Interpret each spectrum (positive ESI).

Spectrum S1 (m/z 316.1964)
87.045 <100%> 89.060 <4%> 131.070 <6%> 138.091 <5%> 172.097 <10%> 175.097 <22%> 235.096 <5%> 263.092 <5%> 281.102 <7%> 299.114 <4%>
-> Best ion formula, uncertain: C12H30NO8+. Eluted at 158 s.
Assigned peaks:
87.045 C4H7O2+
131.070 C6H11O3+ loss of C6H19NO5
172.097 C8H14NO3+ loss of C4H16O5

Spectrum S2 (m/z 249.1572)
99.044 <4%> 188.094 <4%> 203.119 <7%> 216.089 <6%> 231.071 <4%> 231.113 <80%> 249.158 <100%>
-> Best ion formula, uncertain: C12H22N2NaO2+. This ion alone may not settle the call. Eluted at 173 s.

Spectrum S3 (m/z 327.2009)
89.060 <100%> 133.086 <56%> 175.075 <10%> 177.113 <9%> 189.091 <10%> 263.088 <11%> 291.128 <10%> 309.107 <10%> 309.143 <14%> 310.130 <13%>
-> Tentatively heptaethylene glycol, OCCOCCOCCOCCOCCOCCOCCO or a related isomer (C14H30O8, [M+H]+). Eluted at 179 s.
Assigned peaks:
89.060 C4H9O2+
133.086 C6H13O3+ loss of C8H18O5
175.075 C11H11O2+ loss of C3H20O6
177.113 C8H17O4+ loss of C6H14O4
Ranked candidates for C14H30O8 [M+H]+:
heptaethylene glycol, OCCOCCOCCOCCOCCOCCOCCO (0.13)
none of these (0.87)

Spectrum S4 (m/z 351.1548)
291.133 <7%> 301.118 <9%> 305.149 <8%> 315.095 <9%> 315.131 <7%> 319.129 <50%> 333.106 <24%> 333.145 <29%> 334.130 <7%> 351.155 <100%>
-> Best ion formula, uncertain: C17H23N2O6+. Eluted at 183 s.
Assigned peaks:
291.133 C15H19N2O4+ loss of C2H4O2
301.118 C16H17N2O4+ loss of CH6O2
319.129 C16H19N2O5+ loss of CH4O
333.145 C17H21N2O5+ loss of H2O
351.155 C17H23N2O6+ (precursor)

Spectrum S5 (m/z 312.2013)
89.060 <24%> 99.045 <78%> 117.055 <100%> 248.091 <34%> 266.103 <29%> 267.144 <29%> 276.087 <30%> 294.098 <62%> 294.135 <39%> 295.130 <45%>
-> Best ion formula, uncertain: C13H30NO7+. The call may need more than this one scan. Eluted at 165 s.

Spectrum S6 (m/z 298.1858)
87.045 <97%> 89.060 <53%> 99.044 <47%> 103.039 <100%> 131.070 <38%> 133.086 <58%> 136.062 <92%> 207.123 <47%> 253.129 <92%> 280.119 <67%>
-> Best ion formula, uncertain: C12H28NO7+. Eluted at 148 s.
Assigned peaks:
87.045 C4H7O2+
89.060 C4H9O2+
99.044 C5H7O2+ loss of C7H21NO5
103.039 C4H7O3+ loss of C8H21NO4
131.070 C6H11O3+ loss of C6H17NO4
133.086 C6H13O3+ loss of C6H15NO4
207.123 C9H19O5+ loss of C3H9NO2
253.129 C10H21O7+ loss of C2H7N

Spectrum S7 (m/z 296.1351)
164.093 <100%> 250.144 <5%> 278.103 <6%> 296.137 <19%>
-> Tentatively n6-ethyladenosine, CCNc1ncnc2c1ncn2C1OC(CO)C(O)C1O or a related isomer (C12H17N5O4, [M+H]+). Class: Purine nucleosides. Eluted at 145 s.
Assigned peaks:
164.093 C7H10N5+ loss of C5H8O4
296.137 C12H18N5O4+ (precursor)
Ranked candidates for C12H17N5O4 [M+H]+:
N6,N6-Dimethyladenosine, CN(C)c1ncnc2c1ncn2C1OC(CO)C(O)C1O (0.11)
n6-ethyladenosine, CCNc1ncnc2c1ncn2C1OC(CO)C(O)C1O (0.07)
none of these (0.82)

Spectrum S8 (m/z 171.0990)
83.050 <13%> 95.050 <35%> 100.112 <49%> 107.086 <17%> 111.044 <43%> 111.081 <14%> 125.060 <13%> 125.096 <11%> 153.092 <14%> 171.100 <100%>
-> Fragments with one fitting formula: 125.060 C7H9O2+, 111.044 C6H7O2+, 95.050 C6H7O+. Formula: undetermined. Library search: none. Eluted at 189 s.

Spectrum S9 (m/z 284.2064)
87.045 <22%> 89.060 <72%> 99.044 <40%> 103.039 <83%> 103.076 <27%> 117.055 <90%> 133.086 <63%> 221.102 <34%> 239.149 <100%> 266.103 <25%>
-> Likely formula C12H26O6 ([M+NH4]+, ion C12H30NO6+). Eluted at 135 s.
Assigned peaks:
87.045 C4H7O2+ loss of C8H23NO4
89.060 C4H9O2+ loss of C8H21NO4
99.044 C5H7O2+ loss of C7H23NO4
103.039 C4H7O3+ loss of C8H23NO3
103.076 C5H11O2+ loss of C7H19NO4
117.055 C5H9O3+ loss of C7H21NO3
133.086 C6H13O3+ loss of C6H17NO3
239.149 C10H23O6+ loss of C2H7N

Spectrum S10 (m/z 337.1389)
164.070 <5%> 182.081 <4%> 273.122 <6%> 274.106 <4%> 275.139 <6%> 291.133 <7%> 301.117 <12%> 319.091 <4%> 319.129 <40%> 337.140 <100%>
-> Likely formula C16H20N2O6 ([M+H]+, ion C16H21N2O6+). Eluted at 144 s.
Assigned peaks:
164.070 C9H10NO2+ loss of C7H11NO4
182.081 C9H12NO3+ loss of C7H9NO3
273.122 C12H19NO6+•
275.139 C15H19N2O3+ loss of CH2O3
319.129 C16H19N2O5+ loss of H2O
337.140 C16H21N2O6+ (precursor)

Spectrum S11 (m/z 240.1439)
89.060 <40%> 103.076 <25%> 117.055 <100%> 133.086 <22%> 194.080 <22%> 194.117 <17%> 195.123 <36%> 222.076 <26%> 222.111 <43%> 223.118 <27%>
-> Tentatively 2-[2-[2-(2-hydroxyethoxy)ethoxy]ethoxy]ethyl formate, O=COCCOCCOCCOCCO (C9H18O6, [M+NH4]+). Class: Carboxylic acids and derivatives. This scan alone may not settle the call. Eluted at 164 s.
Assigned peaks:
89.060 C4H9O2+ loss of C5H13NO4
103.076 C5H11O2+ loss of C4H11NO4
117.055 C5H9O3+ loss of C4H13NO3
133.086 C6H13O3+ loss of C3H9NO3
195.123 C8H19O5+ loss of CH3NO
223.118 C9H19O6+ loss of NH3
Ranked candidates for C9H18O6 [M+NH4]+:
2-[2-[2-(2-hydroxyethoxy)ethoxy]ethoxy]ethyl formate, O=COCCOCCOCCOCCO (0.58)
none of these (0.42)

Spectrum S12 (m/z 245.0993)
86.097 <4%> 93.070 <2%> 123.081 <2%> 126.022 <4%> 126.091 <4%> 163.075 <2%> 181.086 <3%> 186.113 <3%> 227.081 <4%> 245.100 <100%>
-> Fragments with one fitting formula: 126.091 C7H12NO+, 93.070 C7H9+. Formula: undetermined. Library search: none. Eluted at 162 s.

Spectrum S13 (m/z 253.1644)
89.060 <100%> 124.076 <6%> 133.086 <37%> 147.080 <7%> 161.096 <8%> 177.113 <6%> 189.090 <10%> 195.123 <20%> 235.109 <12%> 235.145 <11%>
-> Formula candidates: C11H25O6+, score 0.76. Top candidate: [M+H]+ of C11H24O6. Assuming C11H25O6+: assigned ions: 195.123 C8H19O5+, 177.113 C8H17O4+, 133.086 C6H13O3+, 89.060 C4H9O2+. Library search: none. Eluted at 181 s.

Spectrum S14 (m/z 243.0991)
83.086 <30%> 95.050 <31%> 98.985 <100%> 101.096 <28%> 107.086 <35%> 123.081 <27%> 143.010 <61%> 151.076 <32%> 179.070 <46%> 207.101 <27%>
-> Tentatively 2-butoxyethyl 2-hydroxyethyl hydrogen phosphate, CCCCOCCOP(=O)(O)OCCO (C8H19O6P, [M+H]+). Class: Organic phosphoric acids and derivatives. This scan alone may not settle the call. Eluted at 171 s.
Assigned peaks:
83.086 C6H11+ loss of C2H9O6P
95.050 C6H7O+ loss of C2H13O5P
98.985 H4O4P+ loss of C8H16O2
101.096 C6H13O+ loss of C2H7O5P
107.086 C8H11+ loss of H9O6P
123.081 C8H11O+ loss of H9O5P
143.010 C2H8O5P+ loss of C6H12O
Ranked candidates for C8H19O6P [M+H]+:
2-butoxyethyl 2-hydroxyethyl hydrogen phosphate, CCCCOCCOP(=O)(O)OCCO (0.58)
none of these (0.42)

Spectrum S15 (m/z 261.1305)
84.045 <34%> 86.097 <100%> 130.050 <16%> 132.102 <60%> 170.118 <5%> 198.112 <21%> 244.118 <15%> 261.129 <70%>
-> Fragments with one fitting formula: 170.118 C9H16NO2+, 132.102 C6H14NO2+. Formula: undetermined. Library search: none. Eluted at 136 s.

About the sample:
Source given for the study: environmental samples
Instrument: Q Exactive
Run details: extract: solid phase extraction (PPL), methanol elution; setting: nearshore; method: C18 reverse phase, Q Exactive; material: seawater dissolved organic matter; depth (m): 11
Project: DOM samples from Aruba 2019
